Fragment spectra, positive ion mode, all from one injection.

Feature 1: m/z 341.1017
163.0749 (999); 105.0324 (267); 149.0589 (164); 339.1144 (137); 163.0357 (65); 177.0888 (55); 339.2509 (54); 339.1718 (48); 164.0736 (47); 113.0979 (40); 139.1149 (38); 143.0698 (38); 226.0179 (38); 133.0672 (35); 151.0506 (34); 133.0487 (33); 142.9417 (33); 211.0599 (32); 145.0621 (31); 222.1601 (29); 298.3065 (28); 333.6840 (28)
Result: Ion formula probably C19H17O6+. This scan alone may not settle the call. Estimated probability 0.84. RT 354 s.
Fragment ions: 105.0324 = C7H5O+ | 149.0589 = C9H9O2+ | 163.0749 = C10H11O2+

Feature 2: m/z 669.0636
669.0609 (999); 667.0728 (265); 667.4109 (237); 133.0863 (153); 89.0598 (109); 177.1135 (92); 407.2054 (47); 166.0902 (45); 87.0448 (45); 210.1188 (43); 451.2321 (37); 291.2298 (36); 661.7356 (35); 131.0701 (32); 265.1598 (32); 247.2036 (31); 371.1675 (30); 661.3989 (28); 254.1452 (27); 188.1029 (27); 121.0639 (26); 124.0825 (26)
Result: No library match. Formula: undetermined. Low-mass fragments fit 131.0701 C6H11O3+, 89.0598 C4H9O2+. Often a marker: 89.0598 (polyethylene glycol unit); isomers are possible. RT 363 s.

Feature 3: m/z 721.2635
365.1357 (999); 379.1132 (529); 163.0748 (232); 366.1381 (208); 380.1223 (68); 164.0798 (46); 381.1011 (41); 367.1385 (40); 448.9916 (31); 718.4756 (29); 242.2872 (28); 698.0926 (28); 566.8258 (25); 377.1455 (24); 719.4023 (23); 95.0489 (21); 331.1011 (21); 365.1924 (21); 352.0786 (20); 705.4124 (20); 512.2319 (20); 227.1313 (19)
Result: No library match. Candidate ion formulas, none certain: C34H45N2O13S+, score 0.22. RT 352 s.

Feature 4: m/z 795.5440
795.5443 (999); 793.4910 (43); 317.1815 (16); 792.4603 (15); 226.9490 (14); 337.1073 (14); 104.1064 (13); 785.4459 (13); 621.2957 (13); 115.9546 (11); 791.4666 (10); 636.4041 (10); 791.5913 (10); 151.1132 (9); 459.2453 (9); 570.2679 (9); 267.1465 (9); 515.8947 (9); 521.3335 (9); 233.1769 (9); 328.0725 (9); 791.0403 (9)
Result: Ion formula probably C39H80NaO14+. Another ion of the same compound would help confirm this. RT 345 s.

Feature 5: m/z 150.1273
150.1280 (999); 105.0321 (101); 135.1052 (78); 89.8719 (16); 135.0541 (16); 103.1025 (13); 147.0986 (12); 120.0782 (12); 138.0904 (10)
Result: Composition C10H16N+; not identified further. This scan alone may not settle the call. RT 343 s.

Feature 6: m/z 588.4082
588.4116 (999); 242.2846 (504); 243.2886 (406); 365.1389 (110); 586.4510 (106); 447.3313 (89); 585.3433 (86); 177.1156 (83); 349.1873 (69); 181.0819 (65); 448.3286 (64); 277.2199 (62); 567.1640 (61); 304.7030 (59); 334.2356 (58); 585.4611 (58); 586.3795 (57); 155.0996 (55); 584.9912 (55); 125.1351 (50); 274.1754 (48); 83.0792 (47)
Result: Ion formula probably C30H55N5NaO5+. Another ion of the same compound would help confirm this. RT 355 s.

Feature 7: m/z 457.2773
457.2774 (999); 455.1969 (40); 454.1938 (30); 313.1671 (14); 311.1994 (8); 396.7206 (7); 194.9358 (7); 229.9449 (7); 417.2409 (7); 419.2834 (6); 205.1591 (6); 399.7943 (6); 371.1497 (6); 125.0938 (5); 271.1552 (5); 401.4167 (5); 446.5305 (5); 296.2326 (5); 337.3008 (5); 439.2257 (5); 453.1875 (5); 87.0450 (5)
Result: Composition C22H42NaO8+; not identified further. Another ion of the same compound would help confirm this. RT 353 s.

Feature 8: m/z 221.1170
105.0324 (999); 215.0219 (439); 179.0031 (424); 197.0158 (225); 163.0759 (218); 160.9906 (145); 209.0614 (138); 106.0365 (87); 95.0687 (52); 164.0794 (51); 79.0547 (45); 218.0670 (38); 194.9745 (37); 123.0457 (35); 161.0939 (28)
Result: Ion formula probably C13H17O3+. This scan alone may not settle the call. Much of the strong signal is not assigned to this ion. RT 362 s.

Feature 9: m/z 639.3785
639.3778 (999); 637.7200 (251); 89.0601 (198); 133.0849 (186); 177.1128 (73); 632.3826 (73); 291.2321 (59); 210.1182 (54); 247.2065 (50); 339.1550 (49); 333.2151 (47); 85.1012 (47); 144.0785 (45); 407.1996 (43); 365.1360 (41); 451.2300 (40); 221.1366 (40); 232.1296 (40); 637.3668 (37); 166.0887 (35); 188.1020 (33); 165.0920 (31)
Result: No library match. Formula: undetermined. Low-mass fragments fit 89.0601 C4H9O2+, 85.1012 C6H13+. Often a marker: 89.0601 (polyethylene glycol unit); isomers are possible. RT 362 s.

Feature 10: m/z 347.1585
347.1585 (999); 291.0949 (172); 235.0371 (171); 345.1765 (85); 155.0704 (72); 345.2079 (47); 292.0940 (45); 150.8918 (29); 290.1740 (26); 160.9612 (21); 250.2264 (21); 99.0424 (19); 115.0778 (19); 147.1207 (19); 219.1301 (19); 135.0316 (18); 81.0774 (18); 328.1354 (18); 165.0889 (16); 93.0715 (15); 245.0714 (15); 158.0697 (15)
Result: Ion formula probably C14H29NaO6P+. This scan alone may not settle the call. RT 345 s.

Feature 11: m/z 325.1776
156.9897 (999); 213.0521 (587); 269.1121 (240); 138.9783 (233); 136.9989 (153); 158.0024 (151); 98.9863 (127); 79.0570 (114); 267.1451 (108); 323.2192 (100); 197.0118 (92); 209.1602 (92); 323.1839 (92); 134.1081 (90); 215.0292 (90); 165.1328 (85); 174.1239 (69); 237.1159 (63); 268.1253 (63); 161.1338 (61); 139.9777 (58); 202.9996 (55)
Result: Ion formula probably C14H30O6P+. This scan alone may not settle the call. Estimated probability 0.78. RT 345 s.
Fragment ions: 136.9989 = C3H6O4P+ | 138.9783 = C2H4O5P+ | 156.9897 = C2H6O6P+ | 213.0521 = C6H14O6P+

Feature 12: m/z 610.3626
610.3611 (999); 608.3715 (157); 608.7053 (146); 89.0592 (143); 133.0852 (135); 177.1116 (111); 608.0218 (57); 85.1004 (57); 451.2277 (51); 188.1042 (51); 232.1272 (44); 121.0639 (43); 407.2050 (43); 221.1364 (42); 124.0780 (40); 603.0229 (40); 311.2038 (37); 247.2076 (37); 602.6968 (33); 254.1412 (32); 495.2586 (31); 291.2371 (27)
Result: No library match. Formula: undetermined. Low-mass fragments fit 133.0852 C6H13O3+, 89.0592 C4H9O2+. Often a marker: 133.0852 (polyethylene glycol unit), 89.0592 (polyethylene glycol unit); isomers are possible. RT 363 s.

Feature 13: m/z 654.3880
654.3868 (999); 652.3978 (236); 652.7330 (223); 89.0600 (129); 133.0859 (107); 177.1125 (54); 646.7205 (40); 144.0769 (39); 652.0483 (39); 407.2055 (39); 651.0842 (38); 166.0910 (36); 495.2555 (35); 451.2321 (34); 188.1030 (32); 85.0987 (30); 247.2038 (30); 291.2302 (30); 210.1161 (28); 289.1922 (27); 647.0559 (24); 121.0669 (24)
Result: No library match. Formula: undetermined. Low-mass fragments fit 144.0769 C5H10N3O2+, 133.0859 C6H13O3+, 89.0600 C4H9O2+. Often a marker: 133.0859 (polyethylene glycol unit), 89.0600 (polyethylene glycol unit); isomers are possible. RT 363 s.

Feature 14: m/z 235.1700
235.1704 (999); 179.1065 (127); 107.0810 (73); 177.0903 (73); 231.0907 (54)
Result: [M+H]+ of C15H22O2; best candidate, uncertain: 3,5-Ditert-butyl-4-hydroxybenzaldehyde, CC(C)(C)c1cc(C=O)cc(C(C)(C)C)c1O. This scan alone may not settle the call. Estimated probability 0.65. RT 347 s.
Ranked candidates for C15H22O2 [M+H]+: 3,5-Ditert-butyl-4-hydroxybenzaldehyde, CC(C)(C)c1cc(C=O)cc(C(C)(C)C)c1O, p=65% | 3,5-Di-tert-butylsalicylaldehyde, CC(C)(C)c1cc(C=O)c(O)c(C(C)(C)C)c1, p=3% | something else, p=32%
Fragment ions: 177.0903 = C11H13O2+ | 179.1065 = C11H15O2+ | 235.1704 = C15H23O2+ precursor

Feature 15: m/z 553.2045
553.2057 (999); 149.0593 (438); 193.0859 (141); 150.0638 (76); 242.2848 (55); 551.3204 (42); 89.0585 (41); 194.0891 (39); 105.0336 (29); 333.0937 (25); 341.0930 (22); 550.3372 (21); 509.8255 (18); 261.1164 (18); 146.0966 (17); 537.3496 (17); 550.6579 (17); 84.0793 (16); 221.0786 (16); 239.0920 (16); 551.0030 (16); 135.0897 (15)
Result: Ion formula probably C28H34NaO10+. This scan alone may not settle the call. Estimated probability 0.73. RT 354 s.
Ranked candidates for C28H34O10 [M+Na]+: bis[2-(2-benzoyloxyethoxy)ethyl] hexanedioate, O=C(CCCCC(=O)OCCOCCOC(=O)c1ccccc1)OCCOCCOC(=O)c1ccccc1, p=24% | something else, p=76%
Fragment ions: 105.0336 = C7H5O+ | 149.0593 = C9H9O2+ | 193.0859 = C11H13O3+ | 333.0937 = C15H18NaO7+ | 553.2057 = C28H34NaO10+ precursor

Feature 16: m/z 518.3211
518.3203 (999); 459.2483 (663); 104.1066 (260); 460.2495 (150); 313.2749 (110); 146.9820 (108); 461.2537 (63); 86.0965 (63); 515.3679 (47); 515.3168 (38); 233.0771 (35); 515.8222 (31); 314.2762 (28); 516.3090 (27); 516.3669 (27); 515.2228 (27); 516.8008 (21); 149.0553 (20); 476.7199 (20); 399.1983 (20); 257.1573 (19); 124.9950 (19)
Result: A weak lead: LPC 16:0, C24H50NO7P, [M+Na]+. Estimated probability 0.64. RT 345 s.
Fragment ions: 86.0965 = C5H12N+ | 104.1066 = C5H14NO+ | 146.9820 = C2H5NaO4P+ | 459.2483 = C21H41NaO7P+ | 518.3203 = C24H50NNaO7P+ precursor

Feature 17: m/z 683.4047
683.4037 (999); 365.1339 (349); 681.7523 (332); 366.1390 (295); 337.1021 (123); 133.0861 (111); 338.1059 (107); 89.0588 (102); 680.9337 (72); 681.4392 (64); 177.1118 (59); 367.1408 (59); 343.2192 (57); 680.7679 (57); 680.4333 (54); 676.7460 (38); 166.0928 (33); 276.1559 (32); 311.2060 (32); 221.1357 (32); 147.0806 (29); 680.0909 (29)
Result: Ion formula probably C42H55N2O6+. Another ion of the same compound would help confirm this. RT 362 s.

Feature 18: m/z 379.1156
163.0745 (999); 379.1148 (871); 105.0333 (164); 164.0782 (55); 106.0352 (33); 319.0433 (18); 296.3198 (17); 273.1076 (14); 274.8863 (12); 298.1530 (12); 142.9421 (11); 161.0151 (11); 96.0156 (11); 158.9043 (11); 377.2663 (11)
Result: Ion formula probably C20H20NaO6+. This scan alone may not settle the call. Estimated probability 0.81. RT 352 s.
Fragment ions: 105.0333 = C7H5O+ | 163.0745 = C10H11O2+ | 379.1148 = C20H20NaO6+ precursor

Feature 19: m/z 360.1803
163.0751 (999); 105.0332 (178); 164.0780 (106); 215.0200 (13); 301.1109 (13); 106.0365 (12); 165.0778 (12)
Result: [M+NH4]+ of C20H22O5; best candidate, uncertain: Di(propylene glycol) dibenzoate, CC(COCC(C)OC(=O)c1ccccc1)OC(=O)c1ccccc1. Likely class: Benzene and substituted derivatives. Estimated probability 0.51. RT 356 s.
Ranked candidates for C20H22O5 [M+NH4]+: Di(propylene glycol) dibenzoate, CC(COCC(C)OC(=O)c1ccccc1)OC(=O)c1ccccc1, p=51% | 2-(2-benzoyloxypropoxy)propyl benzoate, CC(COC(=O)c1ccccc1)OCC(C)OC(=O)c1ccccc1, p=14% | 2-(1-benzoyloxypropan-2-yloxy)propyl benzoate, CC(COC(=O)c1ccccc1)OC(C)COC(=O)c1ccccc1, p=6% | 3-(3-benzoyloxypropoxy)propyl benzoate, O=C(OCCCOCCCOC(=O)c1ccccc1)c1ccccc1, p=4% | something else, p=25%
Fragment ions: 105.0332 = C7H5O+ | 163.0751 = C10H11O2+

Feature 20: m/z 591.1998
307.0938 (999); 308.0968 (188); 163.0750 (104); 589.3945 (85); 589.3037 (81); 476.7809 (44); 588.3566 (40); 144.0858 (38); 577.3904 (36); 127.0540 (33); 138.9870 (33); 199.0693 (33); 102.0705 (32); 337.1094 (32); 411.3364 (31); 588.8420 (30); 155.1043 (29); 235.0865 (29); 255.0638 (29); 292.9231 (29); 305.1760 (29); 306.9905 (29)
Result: Composition C34H32NaO8+; not identified further. This scan alone may not settle the call. Estimated probability 0.97. RT 342 s.
Fragment ions: 163.0750 = C10H11O2+ | 307.0938 = C17H16NaO4+

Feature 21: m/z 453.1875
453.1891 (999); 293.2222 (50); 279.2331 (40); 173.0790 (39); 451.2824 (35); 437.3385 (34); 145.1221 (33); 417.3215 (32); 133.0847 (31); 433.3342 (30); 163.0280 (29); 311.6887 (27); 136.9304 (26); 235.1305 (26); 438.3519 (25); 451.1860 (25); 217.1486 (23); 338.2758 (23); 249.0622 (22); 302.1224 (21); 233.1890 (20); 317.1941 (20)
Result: Ion formula probably C24H30NaO7+. This scan alone may not settle the call. RT 354 s.

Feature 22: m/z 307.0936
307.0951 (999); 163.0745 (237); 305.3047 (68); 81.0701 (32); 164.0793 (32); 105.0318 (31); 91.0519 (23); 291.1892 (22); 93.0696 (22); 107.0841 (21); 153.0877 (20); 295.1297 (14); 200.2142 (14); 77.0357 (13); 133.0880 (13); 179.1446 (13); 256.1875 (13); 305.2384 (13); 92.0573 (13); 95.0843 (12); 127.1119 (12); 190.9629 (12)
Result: Likely formula C17H16O4 ([M+Na]+, ion C17H16NaO4+). Estimated probability 0.77. RT 342 s.
Ranked candidates for C17H16O4 [M+Na]+: Flavokawain b, COc1cc(O)c(C(=O)C=Cc2ccccc2)c(OC)c1, p=22% | (2-acetyloxy-1-phenylethyl) benzoate, CC(=O)OCC(OC(=O)c1ccccc1)c1ccccc1, p=4% | something else, p=74%
Fragment ions: 81.0701 = C6H9+ | 93.0696 = C7H9+ | 105.0318 = C5H6NaO+ | 163.0745 = C10H11O2+ | 307.0951 = C17H16NaO4+ precursor

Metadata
Sample origin: Homo sapiens
Mass spectrometer: maXis
Sample metadata: material: feces
Title: Danone fermentation study
Tags: fecal, fermentation, fermented foods
Repository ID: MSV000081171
